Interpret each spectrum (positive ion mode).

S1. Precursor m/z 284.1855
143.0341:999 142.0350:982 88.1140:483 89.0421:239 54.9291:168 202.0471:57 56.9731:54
Tentative composition C15H26NO4+. Much of the strong signal is not assigned to this ion. Elutes at 4.5 min.

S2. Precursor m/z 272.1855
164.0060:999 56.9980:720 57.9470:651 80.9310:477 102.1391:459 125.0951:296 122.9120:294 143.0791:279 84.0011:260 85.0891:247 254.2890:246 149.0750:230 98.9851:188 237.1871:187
Tentative composition C14H26NO4+. Much of the strong signal is not assigned to this ion. Elutes at 4.5 min.

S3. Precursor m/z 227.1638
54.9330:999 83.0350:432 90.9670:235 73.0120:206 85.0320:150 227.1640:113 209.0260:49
Tentative composition C13H23O3+. This scan alone may not settle the call. Much of the strong signal is not assigned to this ion. Elutes at 4.6 min.

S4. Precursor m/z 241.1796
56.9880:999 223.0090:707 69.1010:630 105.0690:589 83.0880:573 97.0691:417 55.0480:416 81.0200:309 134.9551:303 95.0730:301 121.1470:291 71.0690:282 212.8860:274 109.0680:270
Unassigned. Elutes at 4.6 min.

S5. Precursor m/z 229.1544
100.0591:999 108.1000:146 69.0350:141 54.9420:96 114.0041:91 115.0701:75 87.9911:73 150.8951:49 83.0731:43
Tentative composition C11H21N2O3+. This scan alone may not settle the call. Much of the strong signal is not assigned to this ion. Elutes at 4.6 min.

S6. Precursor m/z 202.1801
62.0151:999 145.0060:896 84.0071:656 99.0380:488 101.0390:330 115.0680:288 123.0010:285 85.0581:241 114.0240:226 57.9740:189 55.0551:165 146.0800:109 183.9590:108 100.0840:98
Tentative composition C11H24NO2+. Elutes at 4.6 min.

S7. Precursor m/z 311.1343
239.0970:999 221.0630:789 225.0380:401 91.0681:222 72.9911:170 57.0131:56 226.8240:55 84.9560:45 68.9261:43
Reads as siloxane background ion. This scan alone may not settle the call. (p = 0.93). Elutes at 4.6 min.

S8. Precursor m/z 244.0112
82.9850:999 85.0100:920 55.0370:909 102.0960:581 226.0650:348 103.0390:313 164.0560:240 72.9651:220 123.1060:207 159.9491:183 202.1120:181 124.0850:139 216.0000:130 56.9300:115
Unknown. Elutes at 4.6 min.

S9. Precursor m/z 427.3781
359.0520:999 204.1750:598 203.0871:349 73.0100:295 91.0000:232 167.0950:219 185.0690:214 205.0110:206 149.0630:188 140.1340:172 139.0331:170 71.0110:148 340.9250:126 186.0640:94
Composition C26H51O4+; not identified further. This scan alone may not settle the call. Much of the strong signal is not assigned to this ion. Elutes at 4.6 min.

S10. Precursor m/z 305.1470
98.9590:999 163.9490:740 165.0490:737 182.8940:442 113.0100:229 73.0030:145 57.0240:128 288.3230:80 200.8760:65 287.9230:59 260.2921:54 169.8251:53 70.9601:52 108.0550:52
Tentative composition C14H22N2NaO4+. Another ion of the same compound would help confirm this. Much of the strong signal is not assigned to this ion. Elutes at 4.6 min.

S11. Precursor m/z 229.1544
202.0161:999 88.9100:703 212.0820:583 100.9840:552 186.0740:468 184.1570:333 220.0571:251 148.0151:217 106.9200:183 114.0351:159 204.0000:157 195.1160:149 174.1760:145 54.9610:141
Tentative composition C11H21N2O3+. This scan alone may not settle the call. Much of the strong signal is not assigned to this ion. Elutes at 4.6 min.

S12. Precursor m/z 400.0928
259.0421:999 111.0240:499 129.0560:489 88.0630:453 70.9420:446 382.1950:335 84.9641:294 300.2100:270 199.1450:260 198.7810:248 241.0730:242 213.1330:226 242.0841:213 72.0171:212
No confident match or formula. Elutes at 4.6 min.

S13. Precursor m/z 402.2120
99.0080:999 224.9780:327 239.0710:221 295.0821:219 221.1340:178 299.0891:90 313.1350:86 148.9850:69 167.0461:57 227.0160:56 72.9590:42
Reads as siloxane background ion. This scan alone may not settle the call. (p = 0.93). Elutes at 4.6 min.

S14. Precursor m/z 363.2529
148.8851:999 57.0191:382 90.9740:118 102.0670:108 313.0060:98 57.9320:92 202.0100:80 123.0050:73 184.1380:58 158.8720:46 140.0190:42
Tentative composition C22H35O4+. This scan alone may not settle the call. Much of the strong signal is not assigned to this ion. Elutes at 4.6 min.

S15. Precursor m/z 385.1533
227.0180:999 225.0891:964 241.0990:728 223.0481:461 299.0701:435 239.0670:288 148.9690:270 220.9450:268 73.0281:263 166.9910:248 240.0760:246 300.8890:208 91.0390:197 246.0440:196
No annotation. Elutes at 4.6 min.

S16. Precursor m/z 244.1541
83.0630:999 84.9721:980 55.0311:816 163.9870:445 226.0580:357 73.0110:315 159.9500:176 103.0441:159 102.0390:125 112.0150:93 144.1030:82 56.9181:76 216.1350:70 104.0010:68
Composition C12H22NO4+; not identified further. This scan alone may not settle the call. Much of the strong signal is not assigned to this ion. Elutes at 4.6 min.

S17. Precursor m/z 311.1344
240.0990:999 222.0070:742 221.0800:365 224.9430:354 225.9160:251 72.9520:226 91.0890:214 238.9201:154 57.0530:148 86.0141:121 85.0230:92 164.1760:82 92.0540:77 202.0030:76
Reads as siloxane background ion. This scan alone may not settle the call. (p = 0.93). Elutes at 4.6 min.

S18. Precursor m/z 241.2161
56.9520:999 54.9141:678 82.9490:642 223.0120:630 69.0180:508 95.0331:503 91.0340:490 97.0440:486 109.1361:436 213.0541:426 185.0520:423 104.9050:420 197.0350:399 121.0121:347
Tentative composition C15H29O2+. This scan alone may not settle the call. Much of the strong signal is not assigned to this ion. Elutes at 4.6 min.

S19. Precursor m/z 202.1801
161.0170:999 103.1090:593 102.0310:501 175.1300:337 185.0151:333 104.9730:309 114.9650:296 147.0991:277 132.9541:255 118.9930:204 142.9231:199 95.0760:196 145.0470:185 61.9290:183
Tentative composition C11H24NO2+. Much of the strong signal is not assigned to this ion. Elutes at 4.6 min.

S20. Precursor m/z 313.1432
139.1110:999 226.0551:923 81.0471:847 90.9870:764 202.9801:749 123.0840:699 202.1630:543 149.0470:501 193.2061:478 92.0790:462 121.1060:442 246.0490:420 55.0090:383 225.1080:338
Tentative composition C19H21O4+. Much of the strong signal is not assigned to this ion. Elutes at 4.6 min.

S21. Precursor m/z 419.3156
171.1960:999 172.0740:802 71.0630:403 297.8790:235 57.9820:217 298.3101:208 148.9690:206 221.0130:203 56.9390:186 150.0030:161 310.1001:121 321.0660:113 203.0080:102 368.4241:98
Tentative composition C26H43O4+. This scan alone may not settle the call. Much of the strong signal is not assigned to this ion. Elutes at 4.6 min.

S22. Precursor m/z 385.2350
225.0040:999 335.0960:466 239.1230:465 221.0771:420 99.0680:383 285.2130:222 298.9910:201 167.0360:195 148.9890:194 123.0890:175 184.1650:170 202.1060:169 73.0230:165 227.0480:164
Tentative composition C22H34NaO4+. Another ion of the same compound would help confirm this. Much of the strong signal is not assigned to this ion. Elutes at 4.6 min.

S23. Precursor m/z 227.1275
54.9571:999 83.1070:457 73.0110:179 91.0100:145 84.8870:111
Composition C12H19O4+; not identified further. This scan alone may not settle the call. Much of the strong signal is not assigned to this ion. Elutes at 4.6 min.

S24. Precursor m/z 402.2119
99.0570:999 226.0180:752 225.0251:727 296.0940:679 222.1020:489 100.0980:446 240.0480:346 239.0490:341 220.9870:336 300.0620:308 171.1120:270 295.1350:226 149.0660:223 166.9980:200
Reads as siloxane background ion. This scan alone may not settle the call. (p = 0.93). Elutes at 4.6 min.

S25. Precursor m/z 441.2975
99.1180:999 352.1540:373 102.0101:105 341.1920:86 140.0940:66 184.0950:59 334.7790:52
Tentative composition C26H42NaO4+. Another ion of the same compound would help confirm this. Elutes at 4.6 min.

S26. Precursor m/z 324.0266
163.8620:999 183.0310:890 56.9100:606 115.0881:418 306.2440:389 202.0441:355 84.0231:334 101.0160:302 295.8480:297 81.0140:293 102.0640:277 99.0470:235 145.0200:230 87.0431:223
No confident match or formula. Elutes at 4.6 min.

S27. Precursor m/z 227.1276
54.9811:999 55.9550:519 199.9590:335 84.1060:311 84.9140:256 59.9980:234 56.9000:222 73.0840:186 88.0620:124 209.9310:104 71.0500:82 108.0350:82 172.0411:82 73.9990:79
Composition C12H19O4+; not identified further. This scan alone may not settle the call. Much of the strong signal is not assigned to this ion. Elutes at 4.6 min.

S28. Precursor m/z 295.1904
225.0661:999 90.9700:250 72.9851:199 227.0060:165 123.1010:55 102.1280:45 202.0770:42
Reads as siloxane background ion. This scan alone may not settle the call. (p = 0.93). Elutes at 4.7 min.

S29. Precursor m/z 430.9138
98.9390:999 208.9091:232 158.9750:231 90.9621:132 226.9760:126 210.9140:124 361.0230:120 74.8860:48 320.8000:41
Reads as inorganic or metal-containing ion. (p = 0.65). Elutes at 4.7 min.

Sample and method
Species: Homo sapiens
Mass spectrometer: Orbitrap Eclipse
Method: MS/MS in quadrupole linear ion trap
Material: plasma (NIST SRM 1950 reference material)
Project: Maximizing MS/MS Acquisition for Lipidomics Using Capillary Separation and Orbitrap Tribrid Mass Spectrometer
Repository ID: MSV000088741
